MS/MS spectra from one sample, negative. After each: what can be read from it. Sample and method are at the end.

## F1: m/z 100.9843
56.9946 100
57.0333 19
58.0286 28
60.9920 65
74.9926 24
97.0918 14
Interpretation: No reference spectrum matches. No confident formula. Losses from the precursor: CO2 to 56.9946. It comes off at 71 s. Collision energy 35.

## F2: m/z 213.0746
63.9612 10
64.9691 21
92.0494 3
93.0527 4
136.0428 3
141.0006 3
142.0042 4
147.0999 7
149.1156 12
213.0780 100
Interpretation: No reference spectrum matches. No confident formula. The spectrum may be mixed. It comes off at 87 s. Collision energy 35.

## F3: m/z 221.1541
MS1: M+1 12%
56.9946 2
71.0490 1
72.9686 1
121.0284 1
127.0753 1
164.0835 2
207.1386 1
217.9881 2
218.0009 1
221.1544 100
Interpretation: Best ion formula, uncertain: C14H21O2-. It comes off at 67 s. Collision energy 35.
Ranked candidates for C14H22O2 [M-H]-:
  2,6-dibutylbenzene-1,4-diol, CCCCc1cc(O)cc(CCCC)c1O 9%
  2,3-ditert-butylbenzene-1,4-diol, CC(C)(C)c1c(O)ccc(O)c1C(C)(C)C 4%
  none of these 87%
Fragment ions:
  m/z 71.0490 C4H7O-
  m/z 121.0284 C7H5O2-
  m/z 127.0753 C7H11O2- (C7H10 lost)
  m/z 207.1386 C13H19O2- (CH2 lost)
  m/z 221.1544 C14H21O2- (precursor)

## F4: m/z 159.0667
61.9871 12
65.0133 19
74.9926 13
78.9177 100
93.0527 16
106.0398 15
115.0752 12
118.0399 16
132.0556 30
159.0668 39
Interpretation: Best ion formula, uncertain: C8H7N4-. This scan alone may not settle the call. The spectrum may be mixed. It comes off at 65 s. Collision energy 35.

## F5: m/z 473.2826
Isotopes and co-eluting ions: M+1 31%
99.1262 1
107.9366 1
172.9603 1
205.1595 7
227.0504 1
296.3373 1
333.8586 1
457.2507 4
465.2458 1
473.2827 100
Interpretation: Best ion formula, uncertain: C28H42O4P-. This scan alone may not settle the call. It comes off at 67 s. Collision energy 35.
Ranked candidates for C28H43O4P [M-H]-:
  bis(3,5-ditert-butyl-4-hydroxyphenyl)phosphinic acid, CC(C)(C)c1cc(P(=O)(O)c2cc(C(C)(C)C)c(O)c(C(C)(C)C)c2)cc(C(C)(C)C)c1O 23%
  bis(2,4-ditert-butylphenyl) hydrogen phosphate, CC(C)(C)c1ccc(OP(=O)(O)Oc2ccc(C(C)(C)C)cc2C(C)(C)C)c(C(C)(C)C)c1 10%
  CC(C)(C)CC(C)(C)c1ccc(OP(=O)(O)Oc2ccc(C(C)(C)CC(C)(C)C)cc2)cc1 4%
  none of these 63%
Fragment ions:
  m/z 205.1595 C14H21O-
  m/z 457.2507 C27H38O4P- (CH4 lost)
  m/z 473.2827 C28H42O4P- (precursor)

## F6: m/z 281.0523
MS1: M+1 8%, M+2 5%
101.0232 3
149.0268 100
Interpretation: Best ion formula, uncertain: C10H17O5S2-. It comes off at 93 s. Collision energy 35.
Fragment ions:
  m/z 149.0268 C5H9O3S-

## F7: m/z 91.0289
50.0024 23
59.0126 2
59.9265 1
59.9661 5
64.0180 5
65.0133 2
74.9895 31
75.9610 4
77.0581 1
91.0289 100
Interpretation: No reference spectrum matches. No confident formula. Losses from the precursor: HCN to 64.0180. It comes off at 55 s. Collision energy 35.

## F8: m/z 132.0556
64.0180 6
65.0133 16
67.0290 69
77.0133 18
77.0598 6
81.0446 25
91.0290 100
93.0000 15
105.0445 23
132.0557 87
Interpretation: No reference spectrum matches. Candidate ion formulas, none certain: C7H6N3-, score 0.83. The first would be C7H7N3 as [M-H]-. Under C7H6N3-: main product ions: 105.0445 C6H5N2-, 91.0290 C5H3N2-, 77.0133 C4HN2-, 67.0290 C3H3N2-, 65.0133 C3HN2-, 64.0180 C4H2N-. Losses from the precursor: HCN to 105.0445. It comes off at 73 s. Collision energy 35.

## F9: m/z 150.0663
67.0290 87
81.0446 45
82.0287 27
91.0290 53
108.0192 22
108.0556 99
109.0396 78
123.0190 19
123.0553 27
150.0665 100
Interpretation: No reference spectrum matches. Candidate ion formulas, none certain: C7H8N3O-, score 0.82. The first would be C7H9N3O as [M-H]-. Under C7H8N3O-: peaks explained: 123.0553 C6H7N2O-, 109.0396 C5H5N2O-, 108.0556 C5H6N3-, 108.0192 C4H2N3O-, 91.0290 C5H3N2-, 82.0287 C4H4NO-, 81.0446 C4H5N2-, 67.0290 C3H3N2-. Losses from the precursor: HCN to 123.0553, C2H2O to 108.0556, C3H6 to 108.0192. It comes off at 64 s. Collision energy 35.

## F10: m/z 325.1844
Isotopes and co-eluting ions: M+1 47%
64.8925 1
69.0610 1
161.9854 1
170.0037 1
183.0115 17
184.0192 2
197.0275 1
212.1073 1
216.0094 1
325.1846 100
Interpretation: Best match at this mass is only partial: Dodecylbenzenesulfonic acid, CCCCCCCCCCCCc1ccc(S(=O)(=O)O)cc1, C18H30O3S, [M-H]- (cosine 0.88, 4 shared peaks). No confident formula. It comes off at 93 s. Collision energy 35.

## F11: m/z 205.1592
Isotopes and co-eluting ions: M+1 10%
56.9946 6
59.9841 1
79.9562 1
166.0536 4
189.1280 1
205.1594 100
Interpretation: Best ion formula, uncertain: C14H21O-. Possibly formed in the source. It comes off at 81 s. Collision energy 35.

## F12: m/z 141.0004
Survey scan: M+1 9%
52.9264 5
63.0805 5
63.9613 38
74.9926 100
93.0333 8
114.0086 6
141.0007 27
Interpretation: Best ion formula, uncertain: C6H5O2S-. This scan alone may not settle the call. It comes off at 86 s. Collision energy 35.

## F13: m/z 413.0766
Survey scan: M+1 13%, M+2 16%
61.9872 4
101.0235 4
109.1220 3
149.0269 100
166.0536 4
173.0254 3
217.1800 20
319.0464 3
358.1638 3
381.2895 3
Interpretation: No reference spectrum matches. Candidate ion formulas, none certain: C15H17N4O8S-, score 0.29. It comes off at 91 s. Collision energy 35.

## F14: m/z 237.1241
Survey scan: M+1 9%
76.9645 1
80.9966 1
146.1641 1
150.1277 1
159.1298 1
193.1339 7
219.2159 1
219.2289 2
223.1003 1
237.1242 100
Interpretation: Composition C12H17N2O3-; not identified further. This scan alone may not settle the call. It comes off at 61 s. Collision energy 35.
Fragment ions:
  m/z 80.9966 C4HO2-
  m/z 150.1277 C10H16N- (C2HNO3 lost)
  m/z 193.1339 C11H17N2O- (CO2 lost)
  m/z 237.1242 C12H17N2O3- (precursor)

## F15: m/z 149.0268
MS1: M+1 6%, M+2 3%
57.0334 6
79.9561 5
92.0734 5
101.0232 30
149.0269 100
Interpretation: Tentatively 2-hydroxy-4-(methylthio)butanoate, CSCCC(O)C(=O)O or a related isomer (C5H10O3S, [M-H]-). It comes off at 90 s. Collision energy 35.
Ranked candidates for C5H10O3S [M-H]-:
  2-hydroxy-4-(methylthio)butanoate, CSCCC(O)C(=O)O 48%
  none of these 52%
Fragment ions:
  m/z 57.0334 C3H5O- (C2H4O2S lost)
  m/z 101.0232 C4H5O3- (CH4S lost)
  m/z 149.0269 C5H9O3S- (precursor)

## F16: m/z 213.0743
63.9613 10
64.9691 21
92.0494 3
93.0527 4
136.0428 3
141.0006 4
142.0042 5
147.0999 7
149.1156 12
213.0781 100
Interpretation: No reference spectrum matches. No confident formula. The spectrum may be mixed. It comes off at 66 s. Collision energy 35.

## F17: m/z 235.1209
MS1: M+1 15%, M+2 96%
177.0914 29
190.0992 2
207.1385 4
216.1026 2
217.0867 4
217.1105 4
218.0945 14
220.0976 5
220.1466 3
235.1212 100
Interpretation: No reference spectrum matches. Candidate ion formulas, none certain: C10H20ClN2O2-, score 0.19. It comes off at 69 s. Collision energy 35.

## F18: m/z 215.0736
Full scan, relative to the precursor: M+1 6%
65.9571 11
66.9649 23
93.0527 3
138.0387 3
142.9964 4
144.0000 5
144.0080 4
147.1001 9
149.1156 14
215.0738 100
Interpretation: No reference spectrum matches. No confident formula. It comes off at 81 s. Collision energy 35.

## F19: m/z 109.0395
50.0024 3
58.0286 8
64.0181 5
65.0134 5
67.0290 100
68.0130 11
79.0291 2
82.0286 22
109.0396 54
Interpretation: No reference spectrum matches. No confident formula. Losses from the precursor: HCN to 82.0286, C2H2O to 67.0290. Low-mass fragments fit 68.0130 C3H2NO-, 67.0290 C3H3N2-. It comes off at 72 s. Collision energy 35.

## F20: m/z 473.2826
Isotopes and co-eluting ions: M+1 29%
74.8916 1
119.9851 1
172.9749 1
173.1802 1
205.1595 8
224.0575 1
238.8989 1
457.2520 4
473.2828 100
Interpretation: Best ion formula, uncertain: C28H42O4P-. This scan alone may not settle the call. It comes off at 54 s. Collision energy 35.
Ranked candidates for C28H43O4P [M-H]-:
  bis(3,5-ditert-butyl-4-hydroxyphenyl)phosphinic acid, CC(C)(C)c1cc(P(=O)(O)c2cc(C(C)(C)C)c(O)c(C(C)(C)C)c2)cc(C(C)(C)C)c1O 23%
  bis(2,4-ditert-butylphenyl) hydrogen phosphate, CC(C)(C)c1ccc(OP(=O)(O)Oc2ccc(C(C)(C)C)cc2C(C)(C)C)c(C(C)(C)C)c1 10%
  CC(C)(C)CC(C)(C)c1ccc(OP(=O)(O)Oc2ccc(C(C)(C)CC(C)(C)C)cc2)cc1 4%
  none of these 63%
Fragment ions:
  m/z 205.1595 C14H21O-
  m/z 473.2828 C28H42O4P- (precursor)

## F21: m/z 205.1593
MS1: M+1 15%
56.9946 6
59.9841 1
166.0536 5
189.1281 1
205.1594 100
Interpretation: Best ion formula, uncertain: C14H21O-. Possibly formed in the source. It comes off at 66 s. Collision energy 35.

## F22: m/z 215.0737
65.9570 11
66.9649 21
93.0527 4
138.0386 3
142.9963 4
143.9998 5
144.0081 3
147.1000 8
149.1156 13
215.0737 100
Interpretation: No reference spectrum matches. No confident formula. It comes off at 55 s. Collision energy 35.

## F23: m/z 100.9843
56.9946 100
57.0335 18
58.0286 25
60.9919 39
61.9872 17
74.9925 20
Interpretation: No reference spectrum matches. No confident formula. Losses from the precursor: CO2 to 56.9946. It comes off at 48 s. Collision energy 35.

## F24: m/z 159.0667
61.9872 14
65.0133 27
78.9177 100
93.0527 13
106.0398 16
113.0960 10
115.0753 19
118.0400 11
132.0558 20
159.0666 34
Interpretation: Best ion formula, uncertain: C8H7N4-. This scan alone may not settle the call. It comes off at 45 s. Collision energy 35.

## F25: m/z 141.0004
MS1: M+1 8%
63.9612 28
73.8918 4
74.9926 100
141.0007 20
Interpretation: Best ion formula, uncertain: C6H5O2S-. This scan alone may not settle the call. Much of the strong signal is not assigned to this ion. It comes off at 60 s. Collision energy 35.

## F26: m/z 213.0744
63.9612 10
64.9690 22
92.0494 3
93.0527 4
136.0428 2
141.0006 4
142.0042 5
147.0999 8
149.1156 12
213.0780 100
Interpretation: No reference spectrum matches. No confident formula. The spectrum may be mixed. It comes off at 53 s. Collision energy 35.

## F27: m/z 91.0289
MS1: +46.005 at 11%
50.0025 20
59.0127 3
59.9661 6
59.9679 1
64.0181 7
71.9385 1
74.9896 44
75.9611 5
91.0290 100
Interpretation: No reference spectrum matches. No confident formula. Losses from the precursor: HCN to 64.0181. It comes off at 91 s. Collision energy 35.

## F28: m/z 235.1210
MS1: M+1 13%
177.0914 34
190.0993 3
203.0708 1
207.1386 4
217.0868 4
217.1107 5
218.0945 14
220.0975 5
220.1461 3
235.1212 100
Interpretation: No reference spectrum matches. Candidate ion formulas, none certain: C10H20ClN2O2-, score 0.26. It comes off at 45 s. Collision energy 35.

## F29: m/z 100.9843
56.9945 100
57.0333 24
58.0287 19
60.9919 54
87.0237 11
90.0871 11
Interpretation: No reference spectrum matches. No confident formula. Losses from the precursor: CO2 to 56.9945. It comes off at 83 s. Collision energy 35.

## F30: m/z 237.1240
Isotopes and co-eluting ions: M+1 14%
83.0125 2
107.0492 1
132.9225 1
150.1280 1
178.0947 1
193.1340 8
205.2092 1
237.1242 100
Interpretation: Composition C12H17N2O3-; not identified further. This scan alone may not settle the call. It comes off at 93 s. Collision energy 35.
Fragment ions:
  m/z 83.0125 C4H3O2-
  m/z 107.0492 C7H7O-
  m/z 150.1280 C10H16N- (C2HNO3 lost)
  m/z 193.1340 C11H17N2O- (CO2 lost)
  m/z 237.1242 C12H17N2O3- (precursor)

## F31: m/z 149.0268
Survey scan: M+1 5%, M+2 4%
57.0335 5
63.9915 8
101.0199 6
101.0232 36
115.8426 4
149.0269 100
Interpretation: Best ion formula, uncertain: C5H9O3S-. It comes off at 78 s. Collision energy 35.
Ranked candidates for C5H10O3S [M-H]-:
  2-hydroxy-4-(methylthio)butanoate, CSCCC(O)C(=O)O 41%
  none of these 59%
Fragment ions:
  m/z 57.0335 C3H5O- (C2H4O2S lost)
  m/z 101.0232 C4H5O3- (CH4S lost)
  m/z 149.0269 C5H9O3S- (precursor)

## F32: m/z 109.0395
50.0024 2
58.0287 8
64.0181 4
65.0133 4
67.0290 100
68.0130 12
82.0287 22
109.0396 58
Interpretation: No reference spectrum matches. No confident formula. Losses from the precursor: HCN to 82.0287, C2H2O to 67.0290. Low-mass fragments fit 68.0130 C3H2NO-, 67.0290 C3H3N2-. It comes off at 60 s. Collision energy 35.

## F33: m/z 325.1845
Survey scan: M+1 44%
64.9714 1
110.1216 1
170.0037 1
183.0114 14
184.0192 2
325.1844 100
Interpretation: C18H29O3S-; most likely C18H30O3S as [M-H]-. No structure assigned. It comes off at 65 s. Collision energy 35.
Ranked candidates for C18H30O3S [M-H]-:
  Dodecylbenzenesulfonic acid, CCCCCCCCCCCCc1ccc(S(=O)(=O)O)cc1 30%
  4-dodecan-3-ylbenzenesulfonic acid, CCCCCCCCCC(CC)c1ccc(S(=O)(=O)O)cc1 12%
  3-dodecylbenzenesulfonic acid, CCCCCCCCCCCCc1cccc(S(=O)(=O)O)c1 4%
  none of these 54%
Fragment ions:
  m/z 183.0114 C8H7O3S-
  m/z 325.1844 C18H29O3S- (precursor)

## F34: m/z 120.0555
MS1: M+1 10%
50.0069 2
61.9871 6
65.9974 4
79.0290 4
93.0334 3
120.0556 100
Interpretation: Best ion formula, uncertain: C6H6N3-. This scan alone may not settle the call. It comes off at 75 s. Collision energy 35.

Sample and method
MS platform: Q Exactive
Sample metadata: method: HILIC negative mode DDA; run type: standard; material: standard mix of compounds in water; sample source: Standards; chromatography: HILIC; SeQuant ZIC- pHILIC (150 x 2.1mm,5um)
Study: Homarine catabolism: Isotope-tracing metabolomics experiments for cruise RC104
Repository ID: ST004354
